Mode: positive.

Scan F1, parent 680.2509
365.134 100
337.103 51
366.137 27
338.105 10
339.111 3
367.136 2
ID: Candidate ion formulas, none certain: C30H43NNaO15+ (96% of fragment height). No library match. It comes off at 795 s.

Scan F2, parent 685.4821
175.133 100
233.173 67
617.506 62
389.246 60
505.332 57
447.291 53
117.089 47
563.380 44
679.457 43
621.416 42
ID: Ion formula probably C38H70O8P+. Another ion of the same compound would help confirm this. It comes off at 788 s.

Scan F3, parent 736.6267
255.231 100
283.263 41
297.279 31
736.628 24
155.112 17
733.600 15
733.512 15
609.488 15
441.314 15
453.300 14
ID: No confident formula. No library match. It comes off at 722 s.

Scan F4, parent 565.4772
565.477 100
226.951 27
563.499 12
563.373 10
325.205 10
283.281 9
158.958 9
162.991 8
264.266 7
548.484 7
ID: Ion formula probably C33H66NaO5+. Another ion of the same compound would help confirm this. It comes off at 770 s.

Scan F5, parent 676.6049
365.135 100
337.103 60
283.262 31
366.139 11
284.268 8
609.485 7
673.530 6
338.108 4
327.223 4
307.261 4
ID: Ion formula probably C39H82NO7+. It comes off at 728 s.

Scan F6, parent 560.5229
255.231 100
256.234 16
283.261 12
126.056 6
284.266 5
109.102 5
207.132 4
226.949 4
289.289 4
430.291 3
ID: Likely formula C33H66O5 ([M+NH4]+, ion C33H70NO5+). A better scan would help confirm this. It comes off at 782 s.
Assigned peaks: 255.231 C16H31O2+; 109.102 C8H13+

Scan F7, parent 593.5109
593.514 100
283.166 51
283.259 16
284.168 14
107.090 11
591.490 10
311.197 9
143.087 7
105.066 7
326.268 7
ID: No confident formula. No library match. It comes off at 770 s.

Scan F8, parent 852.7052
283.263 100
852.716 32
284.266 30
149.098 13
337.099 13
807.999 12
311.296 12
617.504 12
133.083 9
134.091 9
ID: Ion formula probably C54H94NO6+. It comes off at 781 s.
Assigned peaks: 283.263 C18H35O2+

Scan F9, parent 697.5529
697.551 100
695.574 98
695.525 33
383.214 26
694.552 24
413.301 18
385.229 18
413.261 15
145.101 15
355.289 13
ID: By mass alone: 145.101 C11H13+. No confident formula. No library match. It comes off at 727 s.

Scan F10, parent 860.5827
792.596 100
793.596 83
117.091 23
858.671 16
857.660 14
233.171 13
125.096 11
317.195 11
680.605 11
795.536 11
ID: By mass alone: 117.091 C6H13O2+. No confident formula. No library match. It comes off at 730 s.

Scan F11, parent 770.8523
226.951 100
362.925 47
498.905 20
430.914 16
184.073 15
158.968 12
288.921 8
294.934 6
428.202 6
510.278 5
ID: Likely salt cluster ion: C11H7O18F6Na10+. A better scan would help confirm this. It comes off at 797 s.

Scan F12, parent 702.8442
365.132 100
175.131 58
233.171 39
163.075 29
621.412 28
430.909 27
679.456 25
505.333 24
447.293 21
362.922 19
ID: No confident formula. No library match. It comes off at 791 s.

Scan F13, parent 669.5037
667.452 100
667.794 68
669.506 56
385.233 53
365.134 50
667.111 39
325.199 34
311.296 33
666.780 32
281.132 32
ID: Ion formula probably C42H69O6+. A better scan would help confirm this. Some main peaks are unassigned, so the spectrum may be mixed. It comes off at 720 s.

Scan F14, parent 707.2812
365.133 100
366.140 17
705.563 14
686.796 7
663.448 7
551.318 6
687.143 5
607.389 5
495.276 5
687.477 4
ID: Ion formula probably C40H44NaO10+. It comes off at 765 s.
Assigned peaks: 366.140 C29H18+•; 365.133 C29H17+

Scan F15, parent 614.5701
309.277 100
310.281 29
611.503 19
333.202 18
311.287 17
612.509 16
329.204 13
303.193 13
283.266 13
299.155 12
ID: Ion formula probably C37H76NO5+. It comes off at 746 s.

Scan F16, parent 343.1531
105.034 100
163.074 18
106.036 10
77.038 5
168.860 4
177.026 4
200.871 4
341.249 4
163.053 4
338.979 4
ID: The ion is C20H23O5+. It comes off at 820 s.

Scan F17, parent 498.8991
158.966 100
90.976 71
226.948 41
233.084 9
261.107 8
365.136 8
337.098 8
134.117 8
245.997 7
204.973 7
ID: Reads as inorganic or metal-containing ion. It comes off at 795 s.

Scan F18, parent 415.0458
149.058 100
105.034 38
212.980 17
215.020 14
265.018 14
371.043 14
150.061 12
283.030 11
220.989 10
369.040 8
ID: [M+H]+ of C15H15ClN4O6S; best candidate, uncertain: CCOC(=O)c1ccccc1S(=O)(=O)NC(=O)Nc1nc(Cl)cc(OC)n1. A better scan would help confirm this. It comes off at 810 s.
Assigned peaks: 369.040 C14H14ClN4O4S+ (CH2O2 lost); 283.030 C12H12ClN2O2S+ (C3H4N2O4 lost)
Chance of each structure for C15H15ClN4O6S [M+H]+: CCOC(=O)c1ccccc1S(=O)(=O)NC(=O)Nc1nc(Cl)cc(OC)n1: 0.52; other: 0.48

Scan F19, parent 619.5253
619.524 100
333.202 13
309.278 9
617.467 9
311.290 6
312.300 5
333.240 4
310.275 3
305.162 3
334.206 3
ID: Ion formula probably C39H71O5+. A better scan would help confirm this. It comes off at 739 s.

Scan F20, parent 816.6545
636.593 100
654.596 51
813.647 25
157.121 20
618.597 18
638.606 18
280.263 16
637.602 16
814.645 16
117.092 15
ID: Ion formula probably C46H90NO10+. It comes off at 763 s.
Assigned peaks: 654.596 C44H78O3+•; 638.606 C40H80NO4+ (C6H10O6 lost); 636.593 C40H78NO4+ (C6H12O6 lost); 618.597 C44H76N+ (C2H14O10 lost); 280.263 C18H34NO+; 157.121 C9H17O2+

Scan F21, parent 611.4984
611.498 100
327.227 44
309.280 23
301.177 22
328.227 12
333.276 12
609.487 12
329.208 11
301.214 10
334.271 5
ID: Ion formula probably C38H68NaO4+. It comes off at 719 s.
Assigned peaks: 611.498 precursor; 333.276 C20H38NaO2+; 329.208 C19H30NaO3+; 327.227 C20H32NaO2+; 301.214 C18H30NaO2+; 301.177 C17H26NaO3+

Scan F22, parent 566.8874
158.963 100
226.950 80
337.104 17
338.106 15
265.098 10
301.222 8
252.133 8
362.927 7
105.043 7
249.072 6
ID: Reads as inorganic or metal-containing ion. A better scan would help confirm this. It comes off at 796 s.

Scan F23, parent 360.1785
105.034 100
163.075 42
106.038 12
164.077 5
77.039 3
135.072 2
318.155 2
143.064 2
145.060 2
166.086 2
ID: Ion formula probably C20H26NO5+. It comes off at 781 s.
Assigned peaks: 163.075 C10H11O2+ (C10H15NO3 lost); 105.034 C7H5O+
Chance of each structure for C20H22O5 [M+NH4]+: Di(propylene glycol) dibenzoate, CC(COCC(C)OC(=O)c1ccccc1)OC(=O)c1ccccc1: 0.29; 2-(2-benzoyloxypropoxy)propyl benzoate, CC(COC(=O)c1ccccc1)OCC(C)OC(=O)c1ccccc1: 0.19; 2-(1-benzoyloxypropan-2-yloxy)propyl benzoate, CC(COC(=O)c1ccccc1)OC(C)COC(=O)c1ccccc1: 0.06; 3-(3-benzoyloxypropoxy)propyl benzoate, O=C(OCCCOCCCOC(=O)c1ccccc1)c1ccccc1: 0.04; other: 0.42

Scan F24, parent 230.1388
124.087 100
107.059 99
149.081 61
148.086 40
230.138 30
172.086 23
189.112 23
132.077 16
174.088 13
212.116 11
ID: The ion is C12H16N5+. A better scan would help confirm this. It comes off at 795 s.

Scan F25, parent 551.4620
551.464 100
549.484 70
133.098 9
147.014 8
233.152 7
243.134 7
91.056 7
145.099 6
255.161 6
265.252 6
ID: Ion formula probably C32H64NaO5+. Another ion of the same compound would help confirm this. It comes off at 745 s.

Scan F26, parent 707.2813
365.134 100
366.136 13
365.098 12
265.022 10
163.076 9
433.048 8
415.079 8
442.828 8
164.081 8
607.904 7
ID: Ion formula probably C40H44NaO10+. Another ion of the same compound would help confirm this. It comes off at 833 s.
Assigned peaks: 365.134 C20H22NaO5+; 365.098 C19H18NaO6+

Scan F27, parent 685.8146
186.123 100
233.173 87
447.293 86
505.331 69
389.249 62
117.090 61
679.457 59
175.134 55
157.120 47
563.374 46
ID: No confident formula. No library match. It comes off at 764 s.

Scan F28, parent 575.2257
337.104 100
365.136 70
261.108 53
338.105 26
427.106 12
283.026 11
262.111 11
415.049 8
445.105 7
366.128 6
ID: Likely formula C31H36O9 ([M+Na]+, ion C31H36NaO9+). A better scan would help confirm this. It comes off at 813 s.
Assigned peaks: 337.104 C18H18NaO5+; 261.108 C13H18NaO4+

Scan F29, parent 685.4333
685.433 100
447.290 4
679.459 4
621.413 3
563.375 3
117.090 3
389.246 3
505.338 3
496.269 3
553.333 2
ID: The ion is C42H63NaO4P+. Another ion of the same compound would help confirm this. It comes off at 757 s.

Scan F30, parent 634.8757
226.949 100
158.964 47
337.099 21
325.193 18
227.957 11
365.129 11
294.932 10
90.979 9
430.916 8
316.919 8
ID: Reads as inorganic or metal-containing ion. A better scan would help confirm this. It comes off at 797 s.

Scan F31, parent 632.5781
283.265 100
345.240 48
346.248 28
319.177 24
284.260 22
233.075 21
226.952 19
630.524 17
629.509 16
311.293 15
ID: The ion is C37H78NO6+. A better scan would help confirm this. It comes off at 747 s.

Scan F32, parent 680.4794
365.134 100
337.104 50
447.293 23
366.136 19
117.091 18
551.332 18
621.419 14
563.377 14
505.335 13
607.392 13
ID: Ion formula probably C42H67NO4P+. A better scan would help confirm this. It comes off at 767 s.

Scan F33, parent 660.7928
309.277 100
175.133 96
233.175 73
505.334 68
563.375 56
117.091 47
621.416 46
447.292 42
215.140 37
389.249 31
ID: By mass alone: 117.091 C6H13O2+. No confident formula. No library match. It comes off at 734 s.

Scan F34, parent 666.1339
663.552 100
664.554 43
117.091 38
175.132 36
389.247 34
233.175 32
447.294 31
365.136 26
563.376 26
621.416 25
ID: By mass alone: 117.091 C6H13O2+. No confident formula. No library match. It comes off at 723 s.

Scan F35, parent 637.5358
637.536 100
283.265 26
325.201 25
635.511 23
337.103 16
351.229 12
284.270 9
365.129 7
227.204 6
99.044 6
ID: Ion formula probably C39H73O6+. A better scan would help confirm this. It comes off at 734 s.

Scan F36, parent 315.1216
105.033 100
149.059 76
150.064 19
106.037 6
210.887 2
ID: [M+H]+ of C18H18O5; best candidate, uncertain: Diethylene glycol dibenzoate, O=C(OCCOCCOC(=O)c1ccccc1)c1ccccc1. Likely class: Benzene and substituted derivatives. A better scan would help confirm this. It comes off at 818 s.
Assigned peaks: 149.059 C9H9O2+ (C9H10O3 lost); 105.033 C7H5O+
Chance of each structure for C18H18O5 [M+H]+: Diethylene glycol dibenzoate, O=C(OCCOCCOC(=O)c1ccccc1)c1ccccc1: 0.68; other: 0.32

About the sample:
Organism: Homo sapiens
Acquired on: maXis
Study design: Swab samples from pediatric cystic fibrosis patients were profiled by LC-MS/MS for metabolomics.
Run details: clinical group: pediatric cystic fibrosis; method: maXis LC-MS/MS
Dataset: Pediatric CF samples
